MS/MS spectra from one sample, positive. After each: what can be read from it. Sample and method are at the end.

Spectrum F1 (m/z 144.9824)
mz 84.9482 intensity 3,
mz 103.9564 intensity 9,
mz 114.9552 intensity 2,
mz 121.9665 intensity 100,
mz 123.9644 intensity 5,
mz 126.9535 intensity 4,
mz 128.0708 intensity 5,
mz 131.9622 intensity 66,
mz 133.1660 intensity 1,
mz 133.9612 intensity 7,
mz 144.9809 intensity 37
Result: Reads as inorganic or metal-containing ion. (p = 0.80). tR 533 s.

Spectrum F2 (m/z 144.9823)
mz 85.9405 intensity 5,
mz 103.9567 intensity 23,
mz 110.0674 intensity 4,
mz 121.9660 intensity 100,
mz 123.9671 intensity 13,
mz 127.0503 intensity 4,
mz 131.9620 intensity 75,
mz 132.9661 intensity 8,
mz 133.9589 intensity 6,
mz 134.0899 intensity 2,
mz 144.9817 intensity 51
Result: Reads as inorganic or metal-containing ion. (p = 0.80). tR 534 s.

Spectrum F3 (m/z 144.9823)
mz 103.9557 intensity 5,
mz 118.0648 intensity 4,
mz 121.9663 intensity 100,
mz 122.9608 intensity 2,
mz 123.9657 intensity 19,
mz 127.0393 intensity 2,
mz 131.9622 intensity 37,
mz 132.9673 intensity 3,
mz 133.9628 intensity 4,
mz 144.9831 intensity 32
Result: Reads as inorganic or metal-containing ion. (p = 0.80). tR 535 s.

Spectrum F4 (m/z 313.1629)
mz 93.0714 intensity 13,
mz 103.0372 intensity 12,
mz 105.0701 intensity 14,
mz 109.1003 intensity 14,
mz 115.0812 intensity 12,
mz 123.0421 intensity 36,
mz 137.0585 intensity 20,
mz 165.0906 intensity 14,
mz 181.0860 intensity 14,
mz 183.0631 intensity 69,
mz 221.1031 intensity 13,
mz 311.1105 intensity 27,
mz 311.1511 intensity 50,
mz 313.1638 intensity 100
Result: Ion formula probably C14H26NaO6+. The call may need more than this one scan. tR 536 s.

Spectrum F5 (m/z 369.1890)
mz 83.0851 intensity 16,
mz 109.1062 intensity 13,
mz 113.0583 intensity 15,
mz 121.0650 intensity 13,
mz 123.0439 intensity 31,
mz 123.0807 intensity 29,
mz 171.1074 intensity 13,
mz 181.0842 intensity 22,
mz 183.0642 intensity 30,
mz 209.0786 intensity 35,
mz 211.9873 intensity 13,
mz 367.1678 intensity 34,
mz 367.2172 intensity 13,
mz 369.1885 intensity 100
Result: Fragments with one fitting formula: 83.0851 C6H11+. tR 537 s.

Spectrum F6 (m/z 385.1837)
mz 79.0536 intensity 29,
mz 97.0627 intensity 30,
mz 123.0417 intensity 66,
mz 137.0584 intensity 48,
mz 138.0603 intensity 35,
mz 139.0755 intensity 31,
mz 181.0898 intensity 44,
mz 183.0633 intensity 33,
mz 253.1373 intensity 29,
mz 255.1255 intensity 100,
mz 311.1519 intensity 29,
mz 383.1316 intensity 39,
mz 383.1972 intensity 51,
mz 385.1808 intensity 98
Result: Fragments with one fitting formula: 79.0536 C6H7+. tR 538 s.

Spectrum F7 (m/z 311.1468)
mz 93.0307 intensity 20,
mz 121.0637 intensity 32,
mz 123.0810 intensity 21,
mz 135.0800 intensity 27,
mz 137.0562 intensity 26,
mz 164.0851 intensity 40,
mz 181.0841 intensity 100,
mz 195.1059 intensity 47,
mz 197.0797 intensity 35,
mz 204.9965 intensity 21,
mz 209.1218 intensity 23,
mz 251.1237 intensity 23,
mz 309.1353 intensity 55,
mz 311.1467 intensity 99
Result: Ion formula probably C14H24NaO6+. This scan alone may not settle the call. tR 538 s.

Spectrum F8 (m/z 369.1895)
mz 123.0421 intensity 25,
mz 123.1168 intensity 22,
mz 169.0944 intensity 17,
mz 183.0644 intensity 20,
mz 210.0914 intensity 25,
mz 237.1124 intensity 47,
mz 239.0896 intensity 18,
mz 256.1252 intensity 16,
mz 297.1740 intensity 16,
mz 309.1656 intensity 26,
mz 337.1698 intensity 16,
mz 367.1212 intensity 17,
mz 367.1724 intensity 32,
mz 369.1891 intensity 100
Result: Fragments with one fitting formula: 123.1168 C9H15+. tR 538 s.

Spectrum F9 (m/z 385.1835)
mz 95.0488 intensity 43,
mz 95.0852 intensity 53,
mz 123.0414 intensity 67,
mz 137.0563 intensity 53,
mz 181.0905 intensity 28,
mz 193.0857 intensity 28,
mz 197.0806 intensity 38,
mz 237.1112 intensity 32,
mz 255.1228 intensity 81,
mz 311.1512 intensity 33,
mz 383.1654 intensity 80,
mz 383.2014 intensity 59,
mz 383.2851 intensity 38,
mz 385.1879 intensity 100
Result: Fragments with one fitting formula: 95.0852 C7H11+. tR 538 s.

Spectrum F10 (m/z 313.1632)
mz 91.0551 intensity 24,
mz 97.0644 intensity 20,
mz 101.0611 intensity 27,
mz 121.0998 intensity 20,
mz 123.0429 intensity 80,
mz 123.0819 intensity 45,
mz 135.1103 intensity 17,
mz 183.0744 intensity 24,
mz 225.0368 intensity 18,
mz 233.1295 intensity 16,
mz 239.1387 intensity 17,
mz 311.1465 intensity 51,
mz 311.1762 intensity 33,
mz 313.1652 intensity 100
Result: Fragments with one fitting formula: 91.0551 C7H7+. tR 540 s.

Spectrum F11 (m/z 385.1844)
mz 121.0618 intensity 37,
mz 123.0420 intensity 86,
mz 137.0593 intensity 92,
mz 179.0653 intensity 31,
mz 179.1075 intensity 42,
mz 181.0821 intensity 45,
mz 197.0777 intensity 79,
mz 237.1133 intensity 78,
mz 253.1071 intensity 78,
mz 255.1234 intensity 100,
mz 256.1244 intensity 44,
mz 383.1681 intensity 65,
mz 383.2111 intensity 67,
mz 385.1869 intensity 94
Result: Ion formula probably C19H29O8+. This scan alone may not settle the call. Much of the strong signal is not assigned to this ion. tR 540 s.

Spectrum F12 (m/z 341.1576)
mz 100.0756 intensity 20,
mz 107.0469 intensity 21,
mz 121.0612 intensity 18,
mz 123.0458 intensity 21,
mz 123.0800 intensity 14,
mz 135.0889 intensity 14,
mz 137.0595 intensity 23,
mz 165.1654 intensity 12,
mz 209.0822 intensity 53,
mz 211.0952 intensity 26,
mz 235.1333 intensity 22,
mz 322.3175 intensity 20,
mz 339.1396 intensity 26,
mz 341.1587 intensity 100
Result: Ion formula probably C15H26NaO7+. The call may need more than this one scan. tR 541 s.

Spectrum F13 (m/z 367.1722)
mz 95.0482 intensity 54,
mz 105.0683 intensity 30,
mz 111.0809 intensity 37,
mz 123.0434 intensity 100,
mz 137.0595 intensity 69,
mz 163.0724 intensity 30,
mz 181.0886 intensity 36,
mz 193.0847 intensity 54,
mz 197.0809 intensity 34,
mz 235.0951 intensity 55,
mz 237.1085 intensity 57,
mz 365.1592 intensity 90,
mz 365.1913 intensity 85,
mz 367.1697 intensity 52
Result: Ion formula probably C19H23N6S+. This scan alone may not settle the call. Much of the strong signal is not assigned to this ion. tR 543 s.

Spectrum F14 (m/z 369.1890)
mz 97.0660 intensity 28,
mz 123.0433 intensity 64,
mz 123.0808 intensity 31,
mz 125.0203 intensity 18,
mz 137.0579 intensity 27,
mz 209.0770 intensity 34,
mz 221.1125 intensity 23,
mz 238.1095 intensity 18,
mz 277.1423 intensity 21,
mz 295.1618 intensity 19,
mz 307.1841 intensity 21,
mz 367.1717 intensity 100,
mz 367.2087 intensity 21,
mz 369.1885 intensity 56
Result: Unassigned. tR 543 s.

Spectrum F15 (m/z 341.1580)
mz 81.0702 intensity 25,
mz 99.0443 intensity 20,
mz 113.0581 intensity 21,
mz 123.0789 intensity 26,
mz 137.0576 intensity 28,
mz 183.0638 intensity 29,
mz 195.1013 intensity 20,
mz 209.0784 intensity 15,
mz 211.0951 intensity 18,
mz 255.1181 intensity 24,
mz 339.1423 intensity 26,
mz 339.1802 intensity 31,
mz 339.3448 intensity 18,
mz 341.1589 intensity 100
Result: Ion formula probably C16H22N4NaO3+. This ion alone may not settle the call. (p = 0.53). tR 544 s.
Peak assignments: 81.0702 C6H9+; 99.0443 C5H7O2+; 113.0581 C4H10NaO2+; 123.0789 C6H12NaO+; 137.0576 C6H10NaO2+; 183.0638 C8H8N4Na+; 195.1013 C11H15O3+; 211.0951 C10H12N4Na+; 341.1589 C16H22N4NaO3+ precursor

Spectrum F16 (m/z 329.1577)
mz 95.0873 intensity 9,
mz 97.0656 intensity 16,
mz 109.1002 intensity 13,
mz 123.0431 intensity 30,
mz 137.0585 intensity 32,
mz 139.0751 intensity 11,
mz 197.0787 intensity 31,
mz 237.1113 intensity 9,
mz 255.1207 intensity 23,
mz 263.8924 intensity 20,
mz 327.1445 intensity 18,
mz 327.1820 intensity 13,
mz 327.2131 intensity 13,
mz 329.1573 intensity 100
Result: Ion formula probably C14H26NaO7+. This ion alone may not settle the call. tR 545 s.

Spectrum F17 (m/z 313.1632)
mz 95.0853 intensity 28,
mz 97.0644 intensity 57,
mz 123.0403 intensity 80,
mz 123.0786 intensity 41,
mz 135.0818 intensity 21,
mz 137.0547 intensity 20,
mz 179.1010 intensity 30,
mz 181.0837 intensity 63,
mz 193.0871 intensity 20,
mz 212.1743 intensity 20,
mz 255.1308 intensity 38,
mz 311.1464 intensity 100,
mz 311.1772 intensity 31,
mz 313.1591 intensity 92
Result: Fragments with one fitting formula: 95.0853 C7H11+. tR 545 s.

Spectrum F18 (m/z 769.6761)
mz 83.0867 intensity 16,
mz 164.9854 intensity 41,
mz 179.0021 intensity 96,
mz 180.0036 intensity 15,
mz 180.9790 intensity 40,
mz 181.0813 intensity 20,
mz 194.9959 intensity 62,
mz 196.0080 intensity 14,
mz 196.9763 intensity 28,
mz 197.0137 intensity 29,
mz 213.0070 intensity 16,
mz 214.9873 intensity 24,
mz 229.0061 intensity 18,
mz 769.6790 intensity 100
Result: Fragments with one fitting formula: 83.0867 C6H11+. tR 548 s.

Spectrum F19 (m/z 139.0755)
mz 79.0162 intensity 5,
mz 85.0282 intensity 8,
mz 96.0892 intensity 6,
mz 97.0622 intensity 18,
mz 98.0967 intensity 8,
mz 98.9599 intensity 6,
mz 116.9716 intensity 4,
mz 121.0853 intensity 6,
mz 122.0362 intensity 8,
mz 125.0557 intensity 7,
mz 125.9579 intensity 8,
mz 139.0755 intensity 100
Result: Likely formula C8H10O2 ([M+H]+, ion C8H11O2+). tR 549 s.

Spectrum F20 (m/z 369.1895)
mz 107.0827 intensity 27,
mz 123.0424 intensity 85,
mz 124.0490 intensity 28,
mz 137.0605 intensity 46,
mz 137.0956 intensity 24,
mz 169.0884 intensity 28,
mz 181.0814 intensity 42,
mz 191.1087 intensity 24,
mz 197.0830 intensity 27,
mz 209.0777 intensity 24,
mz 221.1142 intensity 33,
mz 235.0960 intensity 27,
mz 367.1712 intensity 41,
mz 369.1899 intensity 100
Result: Ion formula probably C19H29O7+. This scan alone may not settle the call. Much of the strong signal is not assigned to this ion. tR 553 s.

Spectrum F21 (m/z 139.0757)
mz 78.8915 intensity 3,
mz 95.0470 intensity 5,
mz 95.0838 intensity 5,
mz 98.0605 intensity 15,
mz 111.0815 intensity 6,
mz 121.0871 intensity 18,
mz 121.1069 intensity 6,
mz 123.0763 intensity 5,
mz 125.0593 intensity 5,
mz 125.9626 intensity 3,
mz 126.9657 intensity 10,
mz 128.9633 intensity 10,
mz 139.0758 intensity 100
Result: Likely formula C8H10O2 ([M+H]+, ion C8H11O2+). tR 553 s.

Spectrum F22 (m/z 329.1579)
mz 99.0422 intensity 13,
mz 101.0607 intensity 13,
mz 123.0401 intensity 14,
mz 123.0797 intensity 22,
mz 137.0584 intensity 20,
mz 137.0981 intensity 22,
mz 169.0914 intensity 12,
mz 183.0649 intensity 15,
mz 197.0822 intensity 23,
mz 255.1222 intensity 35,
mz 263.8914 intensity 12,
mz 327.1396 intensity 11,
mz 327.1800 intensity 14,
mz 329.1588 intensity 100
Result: Ion formula probably C14H26NaO7+. This ion alone may not settle the call. tR 553 s.

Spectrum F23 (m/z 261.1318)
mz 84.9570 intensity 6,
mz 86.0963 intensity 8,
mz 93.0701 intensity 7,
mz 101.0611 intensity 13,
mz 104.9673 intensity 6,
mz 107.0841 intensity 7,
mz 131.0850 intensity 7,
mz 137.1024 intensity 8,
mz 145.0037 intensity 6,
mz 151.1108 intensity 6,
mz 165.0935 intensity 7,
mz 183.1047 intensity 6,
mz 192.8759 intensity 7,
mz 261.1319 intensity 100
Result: Fragments with one fitting formula: 131.0850 C10H11+, 93.0701 C7H9+, 86.0963 C5H12N+. tR 554 s.

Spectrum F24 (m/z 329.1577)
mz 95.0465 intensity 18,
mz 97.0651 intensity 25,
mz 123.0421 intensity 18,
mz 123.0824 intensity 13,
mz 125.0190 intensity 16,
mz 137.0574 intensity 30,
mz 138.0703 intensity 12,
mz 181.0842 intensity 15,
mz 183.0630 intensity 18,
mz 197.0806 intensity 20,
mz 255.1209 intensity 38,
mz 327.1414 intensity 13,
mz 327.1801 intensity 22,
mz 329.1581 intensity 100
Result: Ion formula probably C14H26NaO7+. This ion alone may not settle the call. (p = 0.77). tR 554 s.
Peak assignments: 95.0465 C4H8NaO+; 97.0651 C6H9O+; 123.0421 C5H8NaO2+; 137.0574 C6H10NaO2+; 181.0842 C8H14NaO3+; 183.0630 C7H12NaO4+; 255.1209 C11H20NaO5+; 329.1581 C14H26NaO7+ precursor

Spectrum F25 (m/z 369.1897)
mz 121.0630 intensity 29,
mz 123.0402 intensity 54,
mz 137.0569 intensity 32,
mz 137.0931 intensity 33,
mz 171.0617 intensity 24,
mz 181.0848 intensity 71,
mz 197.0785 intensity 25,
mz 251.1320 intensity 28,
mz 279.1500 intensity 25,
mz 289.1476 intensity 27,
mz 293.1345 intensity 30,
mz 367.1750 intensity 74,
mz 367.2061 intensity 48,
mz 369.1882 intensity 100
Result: Unknown. tR 554 s.

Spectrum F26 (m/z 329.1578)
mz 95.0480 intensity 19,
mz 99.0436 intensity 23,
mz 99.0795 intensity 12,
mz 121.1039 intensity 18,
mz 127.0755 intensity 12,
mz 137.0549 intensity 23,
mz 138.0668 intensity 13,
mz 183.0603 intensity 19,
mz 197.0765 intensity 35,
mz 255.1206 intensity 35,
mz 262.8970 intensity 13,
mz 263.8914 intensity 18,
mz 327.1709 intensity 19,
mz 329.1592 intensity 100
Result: Ion formula probably C14H26NaO7+. This ion alone may not settle the call. tR 557 s.

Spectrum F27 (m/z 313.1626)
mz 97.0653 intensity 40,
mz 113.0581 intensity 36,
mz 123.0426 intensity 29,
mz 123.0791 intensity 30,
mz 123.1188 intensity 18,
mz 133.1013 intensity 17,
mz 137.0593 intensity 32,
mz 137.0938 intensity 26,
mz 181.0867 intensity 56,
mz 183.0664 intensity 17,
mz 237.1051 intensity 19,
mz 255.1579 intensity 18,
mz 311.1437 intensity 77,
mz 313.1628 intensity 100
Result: Fragments with one fitting formula: 133.1013 C10H13+, 97.0653 C6H9O+. tR 557 s.

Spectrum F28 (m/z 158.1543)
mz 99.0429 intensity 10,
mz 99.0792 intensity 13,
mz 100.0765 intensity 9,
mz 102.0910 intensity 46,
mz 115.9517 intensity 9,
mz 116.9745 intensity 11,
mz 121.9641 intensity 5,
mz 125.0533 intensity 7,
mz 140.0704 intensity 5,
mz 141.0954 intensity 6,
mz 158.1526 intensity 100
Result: Precursor loses C4H8 to 102.0910. Fragments with one fitting formula: 100.0765 C5H10NO+. Formula candidates: C9H20NO+ 0.13. tR 557 s.

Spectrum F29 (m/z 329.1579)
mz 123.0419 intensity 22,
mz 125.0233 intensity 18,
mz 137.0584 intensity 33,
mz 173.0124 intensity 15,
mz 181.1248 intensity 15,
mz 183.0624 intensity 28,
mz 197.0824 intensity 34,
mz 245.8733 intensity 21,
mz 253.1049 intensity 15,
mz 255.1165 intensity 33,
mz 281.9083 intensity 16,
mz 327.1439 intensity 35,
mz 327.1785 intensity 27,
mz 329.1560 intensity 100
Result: Ion formula probably C14H26NaO7+. This ion alone may not settle the call. tR 559 s.

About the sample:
Instrument: maXis
Study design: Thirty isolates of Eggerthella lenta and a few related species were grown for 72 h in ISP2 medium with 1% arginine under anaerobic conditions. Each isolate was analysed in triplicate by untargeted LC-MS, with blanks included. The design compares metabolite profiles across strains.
Sample: method: maXis; run type: blank
Title: UCSF E lenta cultures of 30 isolates
